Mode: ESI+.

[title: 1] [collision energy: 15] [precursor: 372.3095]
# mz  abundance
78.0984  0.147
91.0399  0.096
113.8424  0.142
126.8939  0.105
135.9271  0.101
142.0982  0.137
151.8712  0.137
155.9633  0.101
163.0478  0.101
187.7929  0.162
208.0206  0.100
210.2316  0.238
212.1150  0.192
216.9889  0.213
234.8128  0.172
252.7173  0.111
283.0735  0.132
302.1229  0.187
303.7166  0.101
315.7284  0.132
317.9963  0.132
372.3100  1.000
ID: Ion formula probably C21H42NO4+. The call may need more than this one scan. Some main peaks are unassigned, so the spectrum may be mixed. It comes off at 278 s.

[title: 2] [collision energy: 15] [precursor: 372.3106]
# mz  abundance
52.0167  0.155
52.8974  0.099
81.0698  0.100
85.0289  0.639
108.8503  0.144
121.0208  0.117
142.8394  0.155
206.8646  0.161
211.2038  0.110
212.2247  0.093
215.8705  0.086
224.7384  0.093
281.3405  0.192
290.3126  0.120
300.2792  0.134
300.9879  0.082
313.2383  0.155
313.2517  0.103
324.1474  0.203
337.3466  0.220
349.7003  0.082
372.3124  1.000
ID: Ion formula probably C21H42NO4+. A better scan would help confirm this. It comes off at 390 s.

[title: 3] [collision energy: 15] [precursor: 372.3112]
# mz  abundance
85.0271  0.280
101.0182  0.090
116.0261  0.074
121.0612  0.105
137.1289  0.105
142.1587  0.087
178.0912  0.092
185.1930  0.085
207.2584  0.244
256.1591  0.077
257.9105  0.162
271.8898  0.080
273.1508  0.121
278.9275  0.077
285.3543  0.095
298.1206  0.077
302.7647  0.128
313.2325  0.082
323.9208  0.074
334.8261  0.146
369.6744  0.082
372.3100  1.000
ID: Ion formula probably C21H42NO4+. A better scan would help confirm this. It comes off at 411 s.

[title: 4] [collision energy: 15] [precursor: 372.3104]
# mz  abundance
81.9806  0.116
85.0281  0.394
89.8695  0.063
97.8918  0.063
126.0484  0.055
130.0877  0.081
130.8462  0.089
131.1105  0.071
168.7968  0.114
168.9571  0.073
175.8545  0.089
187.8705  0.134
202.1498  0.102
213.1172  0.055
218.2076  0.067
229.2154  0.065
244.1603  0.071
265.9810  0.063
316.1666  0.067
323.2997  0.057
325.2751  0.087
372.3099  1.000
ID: Ion formula probably C21H42NO4+. A better scan would help confirm this. It comes off at 502 s.

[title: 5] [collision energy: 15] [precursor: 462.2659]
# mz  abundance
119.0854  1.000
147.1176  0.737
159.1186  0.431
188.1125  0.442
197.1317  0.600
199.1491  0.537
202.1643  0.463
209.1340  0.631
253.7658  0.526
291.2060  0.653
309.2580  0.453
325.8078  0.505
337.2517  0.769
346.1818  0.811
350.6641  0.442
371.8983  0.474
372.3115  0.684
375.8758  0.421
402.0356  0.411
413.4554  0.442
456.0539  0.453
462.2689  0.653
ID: The ion is C26H40NO4S+. Possibly formed in the source. It comes off at 559 s.

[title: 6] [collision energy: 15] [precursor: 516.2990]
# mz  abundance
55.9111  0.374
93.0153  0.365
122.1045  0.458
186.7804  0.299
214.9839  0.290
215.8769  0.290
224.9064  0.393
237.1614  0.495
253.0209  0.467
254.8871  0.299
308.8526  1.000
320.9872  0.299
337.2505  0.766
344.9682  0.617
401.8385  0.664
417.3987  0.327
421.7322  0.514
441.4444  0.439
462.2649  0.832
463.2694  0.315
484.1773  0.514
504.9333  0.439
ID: Ion formula probably C26H46NO7S+. Some main peaks are unassigned, so the spectrum may be mixed. It comes off at 564 s.

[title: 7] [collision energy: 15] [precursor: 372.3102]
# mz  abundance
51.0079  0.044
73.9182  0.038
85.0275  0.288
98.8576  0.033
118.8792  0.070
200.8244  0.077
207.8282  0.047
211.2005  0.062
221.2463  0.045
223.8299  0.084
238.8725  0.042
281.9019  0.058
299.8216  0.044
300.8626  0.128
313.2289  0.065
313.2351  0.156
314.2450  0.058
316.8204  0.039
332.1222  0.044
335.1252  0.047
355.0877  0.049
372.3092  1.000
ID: Ion formula probably C21H42NO4+. A better scan would help confirm this. It comes off at 675 s.

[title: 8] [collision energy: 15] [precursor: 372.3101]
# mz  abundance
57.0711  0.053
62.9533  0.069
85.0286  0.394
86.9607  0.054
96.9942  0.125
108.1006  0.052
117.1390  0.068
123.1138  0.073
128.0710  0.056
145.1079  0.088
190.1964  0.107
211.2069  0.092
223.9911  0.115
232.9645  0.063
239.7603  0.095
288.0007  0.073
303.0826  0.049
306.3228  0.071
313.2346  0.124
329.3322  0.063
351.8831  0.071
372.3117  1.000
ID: The ion is C21H42NO4+. A better scan would help confirm this. It comes off at 777 s.

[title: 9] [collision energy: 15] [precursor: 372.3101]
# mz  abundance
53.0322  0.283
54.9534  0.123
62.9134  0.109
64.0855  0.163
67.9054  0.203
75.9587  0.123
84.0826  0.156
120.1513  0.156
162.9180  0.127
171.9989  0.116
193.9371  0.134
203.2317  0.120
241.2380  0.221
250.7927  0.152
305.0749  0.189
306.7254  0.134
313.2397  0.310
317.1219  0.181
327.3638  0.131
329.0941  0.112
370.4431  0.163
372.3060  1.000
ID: Ion formula probably C21H42NO4+. A better scan would help confirm this. Some main peaks are unassigned, so the spectrum may be mixed. It comes off at 909 s.

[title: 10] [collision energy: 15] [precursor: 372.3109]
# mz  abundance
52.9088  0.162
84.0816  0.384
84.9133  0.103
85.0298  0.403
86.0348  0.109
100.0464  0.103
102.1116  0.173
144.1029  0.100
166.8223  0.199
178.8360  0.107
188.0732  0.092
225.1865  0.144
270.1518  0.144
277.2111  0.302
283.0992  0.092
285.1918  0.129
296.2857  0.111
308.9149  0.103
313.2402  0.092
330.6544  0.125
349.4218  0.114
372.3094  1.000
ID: Ion formula probably C21H42NO4+. The call may need more than this one scan. It comes off at 929 s.

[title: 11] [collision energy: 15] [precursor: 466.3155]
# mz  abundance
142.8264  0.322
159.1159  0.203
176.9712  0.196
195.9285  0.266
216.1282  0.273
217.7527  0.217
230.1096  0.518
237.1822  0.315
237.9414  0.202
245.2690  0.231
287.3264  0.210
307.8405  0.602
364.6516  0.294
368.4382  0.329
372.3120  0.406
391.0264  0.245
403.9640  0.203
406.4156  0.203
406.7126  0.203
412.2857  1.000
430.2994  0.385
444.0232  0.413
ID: Tentatively glycocholic acid, CC(CCC(=O)NCC(=O)O)C1CCC2C3C(O)CC4CC(O)CCC4(C)C3CC(O)C12C or a related isomer (C26H43NO6, [M+H]+). Some main peaks are unassigned, so the spectrum may be mixed. It comes off at 1407 s.

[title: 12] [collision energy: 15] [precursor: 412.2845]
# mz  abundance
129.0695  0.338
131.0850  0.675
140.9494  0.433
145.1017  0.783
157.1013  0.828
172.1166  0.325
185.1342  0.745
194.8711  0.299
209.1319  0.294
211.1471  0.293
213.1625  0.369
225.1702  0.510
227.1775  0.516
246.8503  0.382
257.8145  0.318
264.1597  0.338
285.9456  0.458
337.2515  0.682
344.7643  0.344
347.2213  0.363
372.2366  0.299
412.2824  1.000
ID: Ion formula probably C26H38NO3+. Another ion of the same compound would help confirm this. It comes off at 1433 s.

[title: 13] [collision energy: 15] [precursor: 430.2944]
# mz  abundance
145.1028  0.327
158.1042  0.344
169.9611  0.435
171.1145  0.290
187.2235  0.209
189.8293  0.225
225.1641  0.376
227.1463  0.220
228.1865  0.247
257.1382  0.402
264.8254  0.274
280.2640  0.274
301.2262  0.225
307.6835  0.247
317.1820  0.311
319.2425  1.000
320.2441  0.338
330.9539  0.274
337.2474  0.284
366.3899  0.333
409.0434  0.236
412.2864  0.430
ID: Ion formula probably C26H40NO4+. A better scan would help confirm this. Some main peaks are unassigned, so the spectrum may be mixed. It comes off at 1434 s.

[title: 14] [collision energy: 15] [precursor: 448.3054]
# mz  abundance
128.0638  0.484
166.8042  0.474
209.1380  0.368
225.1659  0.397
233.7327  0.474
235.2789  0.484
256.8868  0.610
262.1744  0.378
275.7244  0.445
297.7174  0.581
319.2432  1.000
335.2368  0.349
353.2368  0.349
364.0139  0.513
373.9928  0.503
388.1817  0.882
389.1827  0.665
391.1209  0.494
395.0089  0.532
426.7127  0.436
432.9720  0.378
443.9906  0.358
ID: The ion is C26H42NO5+. Another ion of the same compound would help confirm this. Some main peaks are unassigned, so the spectrum may be mixed. It comes off at 1440 s.

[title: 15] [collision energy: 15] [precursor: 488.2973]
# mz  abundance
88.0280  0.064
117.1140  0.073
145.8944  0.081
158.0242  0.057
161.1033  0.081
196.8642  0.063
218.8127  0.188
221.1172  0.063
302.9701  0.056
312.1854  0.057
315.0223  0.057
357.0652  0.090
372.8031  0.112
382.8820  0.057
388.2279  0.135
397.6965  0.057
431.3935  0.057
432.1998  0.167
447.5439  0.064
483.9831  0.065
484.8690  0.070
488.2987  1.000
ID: Ion formula probably C26H43NNaO6+. Another ion of the same compound would help confirm this. It comes off at 1442 s.

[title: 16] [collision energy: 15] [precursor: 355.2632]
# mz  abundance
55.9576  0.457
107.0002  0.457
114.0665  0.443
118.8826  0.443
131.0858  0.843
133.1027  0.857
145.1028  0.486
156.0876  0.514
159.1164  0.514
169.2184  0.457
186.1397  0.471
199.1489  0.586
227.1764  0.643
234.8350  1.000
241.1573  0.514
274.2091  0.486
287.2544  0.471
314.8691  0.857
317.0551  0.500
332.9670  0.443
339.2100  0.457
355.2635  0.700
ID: Ion formula probably C24H35O2+. The call may need more than this one scan. Some main peaks are unassigned, so the spectrum may be mixed. It comes off at 1495 s.

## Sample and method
MS platform: Waters SYNAPT G2-S
